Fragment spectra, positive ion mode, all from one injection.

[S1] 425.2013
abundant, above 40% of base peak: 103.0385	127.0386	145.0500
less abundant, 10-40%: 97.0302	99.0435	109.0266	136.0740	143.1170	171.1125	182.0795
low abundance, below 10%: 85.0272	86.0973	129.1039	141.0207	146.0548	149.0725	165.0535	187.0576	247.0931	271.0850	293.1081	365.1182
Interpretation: Fragments with one fitting formula: 171.1125 C8H15N2O2+, 127.0386 C6H7O3+, 103.0385 C4H7O3+. RT = 198 s

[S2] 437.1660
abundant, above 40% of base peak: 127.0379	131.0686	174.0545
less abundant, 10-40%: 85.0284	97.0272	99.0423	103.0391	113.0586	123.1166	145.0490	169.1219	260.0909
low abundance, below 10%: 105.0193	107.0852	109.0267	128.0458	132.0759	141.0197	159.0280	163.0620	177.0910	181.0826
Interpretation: Ion formula probably C18H29O12+. RT = 185 s.
Fragment ions: 85.0284: C4H5O2+; 97.0272: C5H5O2+; 103.0391: C4H7O3+; 107.0852: C8H11+; 113.0586: C6H9O2+; 123.1166: C9H15+; 127.0379: C6H7O3+; 145.0490: C6H9O4+; 159.0280: C6H7O5+; 169.1219: C10H17O2+; 177.0910: C11H13O2+

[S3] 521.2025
abundant, above 40% of base peak: 131.0488
less abundant, 10-40%: 103.0532	161.0582	163.0752	166.0862	190.0482
low abundance, below 10%: 95.0844	104.0585	105.0711	129.0998	132.0540	132.1018	133.0643	137.0591	138.0904	187.0719	253.1354	283.1072	299.1306	301.1158	323.1265
Interpretation: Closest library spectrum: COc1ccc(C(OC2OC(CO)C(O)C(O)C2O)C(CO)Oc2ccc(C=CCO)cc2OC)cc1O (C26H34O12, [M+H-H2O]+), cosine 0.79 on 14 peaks; too weak to name it. Fragments with one fitting formula: 166.0862 C9H12NO2+, 103.0532 C8H7+. RT = 203 s

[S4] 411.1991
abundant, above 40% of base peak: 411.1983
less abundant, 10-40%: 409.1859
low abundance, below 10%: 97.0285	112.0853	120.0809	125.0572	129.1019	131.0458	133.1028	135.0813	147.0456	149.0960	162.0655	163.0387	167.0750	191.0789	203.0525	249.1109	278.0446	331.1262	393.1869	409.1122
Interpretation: Precursor loses H2O to 393.1869. Fragments with one fitting formula: 149.0960 C10H13O+, 129.1019 C6H13N2O+, 120.0809 C8H10N+, 97.0285 C5H5O2+. RT = 204 s

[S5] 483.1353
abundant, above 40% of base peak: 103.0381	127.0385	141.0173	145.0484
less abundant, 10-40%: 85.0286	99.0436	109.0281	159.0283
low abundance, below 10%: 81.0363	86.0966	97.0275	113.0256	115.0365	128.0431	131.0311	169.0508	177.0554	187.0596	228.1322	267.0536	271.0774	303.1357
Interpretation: Ion formula probably C18H27O15+. RT = 211 s.
Fragment ions: 85.0286: C4H5O2+; 97.0275: C5H5O2+; 99.0436: C5H7O2+; 103.0381: C4H7O3+; 109.0281: C6H5O2+; 127.0385: C6H7O3+; 141.0173: C6H5O4+; 145.0484: C6H9O4+; 159.0283: C6H7O5+; 187.0596: C8H11O5+

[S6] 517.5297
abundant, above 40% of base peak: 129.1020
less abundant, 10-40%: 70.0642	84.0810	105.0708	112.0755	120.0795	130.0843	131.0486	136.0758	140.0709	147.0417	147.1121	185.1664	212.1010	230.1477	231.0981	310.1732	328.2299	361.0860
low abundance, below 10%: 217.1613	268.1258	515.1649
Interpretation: Fragments with one fitting formula: 147.1121 C6H15N2O2+, 140.0709 C7H10NO2+, 136.0758 C8H10NO+, 129.1020 C6H13N2O+, 112.0755 C6H10NO+, 84.0810 C5H10N+, 70.0642 C4H8N+. Possible markers: 84.0810 (lysine or pipecolate immonium). RT = 206 s

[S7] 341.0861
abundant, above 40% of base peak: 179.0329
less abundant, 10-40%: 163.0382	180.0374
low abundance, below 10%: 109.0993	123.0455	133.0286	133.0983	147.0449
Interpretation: [M+H]+ of C15H16O9; probably Esculin, O=c1ccc2cc(OC3OC(CO)C(O)C(O)C3O)c(O)cc2o1 or a near isomer. Likely class: Coumarins and derivatives. RT = 81 s.
Fragment ions: 133.0286: C8H5O2+; 163.0382: C9H7O3+ (C6H10O6 lost); 179.0329: C9H7O4+ (C6H10O5 lost)
Candidates for C15H16O9 [M+H]+, with the chance of each: Esculin, O=c1ccc2cc(OC3OC(CO)C(O)C(O)C3O)c(O)cc2o1, p=76%; Daphnin, O=c1ccc2ccc(OC3OC(CO)C(O)C(O)C3O)c(O)c2o1, p=3%; not listed, p=21%

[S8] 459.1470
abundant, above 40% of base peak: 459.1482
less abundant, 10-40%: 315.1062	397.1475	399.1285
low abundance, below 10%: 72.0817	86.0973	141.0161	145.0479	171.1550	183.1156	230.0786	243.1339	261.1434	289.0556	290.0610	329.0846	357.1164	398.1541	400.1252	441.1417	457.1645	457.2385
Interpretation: Likely formula C18H28O12 ([M+Na]+, ion C18H28NaO12+). RT = 182 s.
Fragment ions: 141.0161: C4H6NaO4+; 183.1156: C14H15+; 243.1339: C14H20NaO2+; 289.0556: C11H13O9+ (C7H15NaO3 lost); 315.1062: C14H19O8+ (C4H9NaO4 lost); 357.1164: C16H21O9+ (C2H7NaO3 lost); 397.1475: C17H26NaO9+ (CH2O3 lost); 398.1541: C17H27NaO9+•; 399.1285: C18H23O10+ (H5NaO2 lost); 459.1482: C18H28NaO12+ precursor

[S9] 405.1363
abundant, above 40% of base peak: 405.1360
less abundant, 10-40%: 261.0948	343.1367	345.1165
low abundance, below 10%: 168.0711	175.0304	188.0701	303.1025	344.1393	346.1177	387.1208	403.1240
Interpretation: Ranked ion formulas (unconfirmed): C21H23ClFN2O3+, score 0.24. RT = 59 s

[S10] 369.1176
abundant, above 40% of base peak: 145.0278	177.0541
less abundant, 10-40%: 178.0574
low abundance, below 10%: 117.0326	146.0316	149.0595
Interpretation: [M+H]+ of C17H20O9; best candidate, uncertain: 3-O-Feruloylquinic acid, COc1cc(C=CC(=O)OC2CC(O)(C(=O)O)CC(O)C2O)ccc1O. Likely class: Organooxygen compounds. RT = 207 s.
Fragment ions: 117.0326: C8H5O+; 145.0278: C9H5O2+; 149.0595: C9H9O2+; 177.0541: C10H9O3+ (C7H12O6 lost)
Candidates for C17H20O9 [M+H]+, with the chance of each: 3-O-Feruloylquinic acid, COc1cc(C=CC(=O)OC2CC(O)(C(=O)O)CC(O)C2O)ccc1O, p=68%; COc1ccc(C=CC(=O)OC2CC(O)(C(=O)O)CC(O)C2O)cc1O, p=8%; 4-Feruloylquinic acid, COc1cc(C=CC(=O)OC2C(O)CC(O)(C(=O)O)CC2O)ccc1O, p=4%; not listed, p=20%

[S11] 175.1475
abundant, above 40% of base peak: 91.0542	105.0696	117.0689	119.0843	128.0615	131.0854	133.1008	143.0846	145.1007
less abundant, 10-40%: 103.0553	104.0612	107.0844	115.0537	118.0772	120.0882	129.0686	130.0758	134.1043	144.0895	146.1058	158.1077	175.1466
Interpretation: Ion formula probably C13H19+. The call may need more than this one scan. RT = 178 s.
Fragment ions: 91.0542: C7H7+ (C6H12 lost); 104.0612: C8H8+•; 105.0696: C8H9+ (C5H10 lost); 107.0844: C8H11+ (C5H8 lost); 117.0689: C9H9+ (C4H10 lost); 118.0772: C9H10+•; 119.0843: C9H11+ (C4H8 lost); 131.0854: C10H11+ (C3H8 lost); 133.1008: C10H13+ (C3H6 lost); 145.1007: C11H13+ (C2H6 lost); 175.1466: C13H19+ precursor

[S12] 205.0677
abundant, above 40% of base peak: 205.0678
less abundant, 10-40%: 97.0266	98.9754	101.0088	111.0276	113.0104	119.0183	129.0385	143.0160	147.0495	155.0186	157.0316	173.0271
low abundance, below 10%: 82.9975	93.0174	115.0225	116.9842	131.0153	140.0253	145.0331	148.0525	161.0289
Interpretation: Composition C6H14NaO6+; not identified further. Another ion of the same compound would help confirm this. Much of the strong signal is not assigned to this ion. RT = 14 s

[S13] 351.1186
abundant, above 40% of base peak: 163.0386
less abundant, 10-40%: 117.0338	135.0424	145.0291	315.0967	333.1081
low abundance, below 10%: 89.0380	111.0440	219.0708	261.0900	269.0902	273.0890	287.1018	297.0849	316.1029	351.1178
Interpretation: Precursor loses H2O to 333.1081, 2 H2O to 315.0967. RT = 151 s

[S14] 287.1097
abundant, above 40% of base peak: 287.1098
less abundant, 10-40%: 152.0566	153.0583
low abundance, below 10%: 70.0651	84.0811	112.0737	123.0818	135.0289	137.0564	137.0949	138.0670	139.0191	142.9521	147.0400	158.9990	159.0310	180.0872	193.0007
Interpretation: Fragments with one fitting formula: 84.0811 C5H10N+, 70.0651 C4H8N+. Possible markers: 84.0811 (lysine or pipecolate immonium), 70.0651 (proline immonium). RT = 23 s

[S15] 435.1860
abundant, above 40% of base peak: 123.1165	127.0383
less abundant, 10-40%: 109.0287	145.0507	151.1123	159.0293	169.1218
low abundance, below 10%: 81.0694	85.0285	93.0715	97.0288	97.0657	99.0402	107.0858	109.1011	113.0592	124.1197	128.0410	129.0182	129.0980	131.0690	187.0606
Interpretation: Ion formula probably C19H31O11+. RT = 187 s.
Fragment ions: 85.0285: C4H5O2+; 97.0288: C5H5O2+; 107.0858: C8H11+; 109.0287: C6H5O2+; 109.1011: C8H13+; 113.0592: C6H9O2+; 123.1165: C9H15+; 127.0383: C6H7O3+; 159.0293: C6H7O5+; 169.1218: C10H17O2+

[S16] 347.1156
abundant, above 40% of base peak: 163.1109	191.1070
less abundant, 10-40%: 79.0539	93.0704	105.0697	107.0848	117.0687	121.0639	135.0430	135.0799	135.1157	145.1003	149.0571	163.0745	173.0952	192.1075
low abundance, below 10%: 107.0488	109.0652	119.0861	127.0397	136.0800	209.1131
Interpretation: Ion formula probably C18H20ClN2O3+. RT = 186 s.
Fragment ions: 79.0539: C6H7+; 93.0704: C7H9+; 105.0697: C8H9+; 107.0488: C7H7O+; 107.0848: C8H11+; 109.0652: C7H9O+; 117.0687: C9H9+; 119.0861: C9H11+; 121.0639: C8H9O+; 135.0430: C8H7O2+; 135.0799: C9H11O+; 135.1157: C10H15+; 145.1003: C11H13+; 163.0745: C10H11O2+ (C8H9ClN2O lost); 163.1109: C11H15O+ (C7H5ClN2O2 lost); 173.0952: C12H13O+ (C6H7ClN2O2 lost)
Candidates for C18H19ClN2O3 [M+H]+, with the chance of each: CCOc1cc2c(cc1CNC(=O)c1cc(Cl)ccn1)OC(C)C2 (in silico), p=12%; not listed, p=88%

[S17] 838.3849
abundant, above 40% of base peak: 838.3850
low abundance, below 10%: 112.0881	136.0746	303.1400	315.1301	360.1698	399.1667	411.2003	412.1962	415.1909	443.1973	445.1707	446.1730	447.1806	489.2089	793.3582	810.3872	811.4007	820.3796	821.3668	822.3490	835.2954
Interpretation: Precursor loses CO to 810.3872. RT = 210 s

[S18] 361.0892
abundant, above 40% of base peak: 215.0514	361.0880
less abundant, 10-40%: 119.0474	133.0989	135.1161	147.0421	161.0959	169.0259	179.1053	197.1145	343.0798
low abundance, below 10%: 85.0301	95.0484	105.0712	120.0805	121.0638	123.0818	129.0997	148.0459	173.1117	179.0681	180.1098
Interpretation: Fragments with one fitting formula: 135.1161 C10H15+, 120.0805 C8H10N+. Possible markers: 120.0805 (phenylalanine immonium). RT = 196 s

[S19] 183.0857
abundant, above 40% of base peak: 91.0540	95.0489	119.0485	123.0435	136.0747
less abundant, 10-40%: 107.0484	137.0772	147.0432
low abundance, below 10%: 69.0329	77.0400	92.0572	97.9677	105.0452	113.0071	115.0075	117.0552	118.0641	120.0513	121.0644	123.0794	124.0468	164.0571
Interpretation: Composition C6H15O6+; not identified further. Much of the strong signal is not assigned to this ion. RT = 19 s

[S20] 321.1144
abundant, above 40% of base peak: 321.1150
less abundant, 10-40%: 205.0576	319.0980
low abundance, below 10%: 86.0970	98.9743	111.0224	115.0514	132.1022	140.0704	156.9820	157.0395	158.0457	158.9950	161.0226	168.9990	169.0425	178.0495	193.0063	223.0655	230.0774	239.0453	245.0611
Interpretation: No annotation. RT = 19 s

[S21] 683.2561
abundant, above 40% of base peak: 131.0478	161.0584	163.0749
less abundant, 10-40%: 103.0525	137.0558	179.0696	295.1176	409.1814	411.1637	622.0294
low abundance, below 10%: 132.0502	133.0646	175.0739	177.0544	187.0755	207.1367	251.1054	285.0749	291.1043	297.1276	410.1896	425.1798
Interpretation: Ion formula probably C32H43O16+. RT = 191 s.
Fragment ions: 131.0478: C9H7O+; 133.0646: C9H9O+; 161.0584: C10H9O2+; 163.0749: C10H11O2+; 175.0739: C11H11O2+; 177.0544: C10H9O3+; 179.0696: C10H11O3+; 187.0755: C12H11O2+; 207.1367: C13H19O2+; 251.1054: C17H15O2+; 285.0749: C16H13O5+; 295.1176: C15H19O6+; 297.1276: C22H17O+; 411.1637: C20H27O9+; 425.1798: C21H29O9+

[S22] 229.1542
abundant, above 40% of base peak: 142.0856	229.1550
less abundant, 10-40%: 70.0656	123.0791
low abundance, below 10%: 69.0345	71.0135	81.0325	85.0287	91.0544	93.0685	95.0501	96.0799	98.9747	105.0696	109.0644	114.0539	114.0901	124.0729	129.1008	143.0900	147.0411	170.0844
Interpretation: [M]+ of C11H21N2O3; best candidate, uncertain: Tmap, CC(C(=O)N1CCCC1C(=O)[O-])[N+](C)(C)C. RT = 24 s.
Fragment ions: 70.0656: C4H8N+ (C7H13NO3 lost); 81.0325: C5H5O+ (C6H16N2O2 lost); 85.0287: C4H5O2+ (C7H16N2O lost); 91.0544: C7H7+ (C4H14N2O3 lost); 96.0799: C6H10N+ (C5H11NO3 lost); 105.0696: C8H9+ (C3H12N2O3 lost); 109.0644: C7H9O+ (C4H12N2O2 lost); 114.0539: C5H8NO2+ (C6H13NO lost); 114.0901: C6H12NO+ (C5H9NO2 lost); 123.0791: C8H11O+ (C3H10N2O2 lost); 142.0856: C7H12NO2+ (C4H9NO lost); 229.1550: C11H21N2O3+ precursor
Candidates for C11H20N2O3 [M]+, with the chance of each: Tmap, CC(C(=O)N1CCCC1C(=O)[O-])[N+](C)(C)C, p=57%; not listed, p=43%

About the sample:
Source given for the study: Homo sapiens
Instrument: maXis
Preparation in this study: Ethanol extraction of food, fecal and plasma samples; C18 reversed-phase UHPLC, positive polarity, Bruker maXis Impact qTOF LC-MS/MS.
Run details: method: C18 RP-UHPLC, positive polarity, Bruker maXis Impact; material: celery; extract: ethanol
Title: CIAO C18-LC-MS/MS Positive Polarity
